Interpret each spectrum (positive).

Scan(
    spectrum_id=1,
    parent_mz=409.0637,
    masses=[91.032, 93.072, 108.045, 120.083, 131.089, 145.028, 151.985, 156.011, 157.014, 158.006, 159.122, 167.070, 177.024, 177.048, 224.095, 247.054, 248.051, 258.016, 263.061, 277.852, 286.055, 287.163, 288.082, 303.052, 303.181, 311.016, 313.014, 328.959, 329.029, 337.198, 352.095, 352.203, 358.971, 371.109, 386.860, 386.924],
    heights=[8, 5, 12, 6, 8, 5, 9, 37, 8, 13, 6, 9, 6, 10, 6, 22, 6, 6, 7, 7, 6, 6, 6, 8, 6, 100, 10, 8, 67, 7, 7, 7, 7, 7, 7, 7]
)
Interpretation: Likely N-(4-Aminobenzenesulfonyl) Sulfamethoxazole, Cc1cc(NS(=O)(=O)c2ccc(NS(=O)(=O)c3ccc(N)cc3)cc2)no1 (C16H16N4O5S2, [M+H]+). Likely class: Benzene and substituted derivatives. (p = 0.70). RT 218 s.
Candidates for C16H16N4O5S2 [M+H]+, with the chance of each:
- N-(4-Aminobenzenesulfonyl) Sulfamethoxazole, Cc1cc(NS(=O)(=O)c2ccc(NS(=O)(=O)c3ccc(N)cc3)cc2)no1 (70%)
- not listed (30%)
Annotated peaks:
- 91.032 = C2H7N2S+
- 108.045 = C6H6NO+
- 145.028 = C9H5O2+
- 156.011 = C6H6NO2S+ (*S(=O)(=O)c1ccc(N)cc1)
- 167.070 = C9H11O3+
- 177.024 = C7H5N4S+
- 177.048 = C9H9N2S+
- 263.061 = C11H11N4O2S+
- 286.055 = C15H12NO3S+
- 311.016 = C12H11N2O4S2+ (*S(=O)(=O)c1ccc(NS(=O)(=O)c2ccc(N)cc2)cc1)
- 329.029 = C15H11N3O2S2+•

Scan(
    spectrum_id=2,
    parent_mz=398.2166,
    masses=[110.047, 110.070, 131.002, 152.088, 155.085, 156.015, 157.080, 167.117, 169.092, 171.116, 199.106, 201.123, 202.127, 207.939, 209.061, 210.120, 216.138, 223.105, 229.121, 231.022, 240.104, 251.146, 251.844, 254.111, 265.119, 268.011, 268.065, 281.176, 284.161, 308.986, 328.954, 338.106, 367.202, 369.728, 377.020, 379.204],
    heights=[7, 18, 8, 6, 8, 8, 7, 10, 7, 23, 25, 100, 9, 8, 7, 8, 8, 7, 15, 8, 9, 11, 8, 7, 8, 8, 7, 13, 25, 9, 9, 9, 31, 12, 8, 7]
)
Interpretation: Ion formula probably C20H32NO7+. Some main peaks are unassigned, so the spectrum may be mixed. RT 136 s.

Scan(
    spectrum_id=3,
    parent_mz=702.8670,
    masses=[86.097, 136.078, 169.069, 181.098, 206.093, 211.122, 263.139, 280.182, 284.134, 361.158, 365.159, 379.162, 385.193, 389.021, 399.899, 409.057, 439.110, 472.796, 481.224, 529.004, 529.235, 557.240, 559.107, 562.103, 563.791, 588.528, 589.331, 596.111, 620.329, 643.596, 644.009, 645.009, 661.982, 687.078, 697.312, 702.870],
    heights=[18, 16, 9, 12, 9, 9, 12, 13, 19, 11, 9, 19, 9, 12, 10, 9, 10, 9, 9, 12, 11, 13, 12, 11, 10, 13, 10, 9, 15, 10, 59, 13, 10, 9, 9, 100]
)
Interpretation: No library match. Formula: undetermined. By mass alone: 86.097 C5H12N+. RT 194 s.

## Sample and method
Organism or sample type: Homo sapiens
Mass spectrometer: impact
Preparation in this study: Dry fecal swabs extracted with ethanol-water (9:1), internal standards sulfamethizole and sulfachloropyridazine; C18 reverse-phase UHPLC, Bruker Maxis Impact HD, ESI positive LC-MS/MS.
Extract: ethanol-water (9:1)
Method: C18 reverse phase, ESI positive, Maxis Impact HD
Time: day 0
Clinical group: healthy
Material: feces
Data set: Malawi Legume Study
Tags: Stool, metabolomics
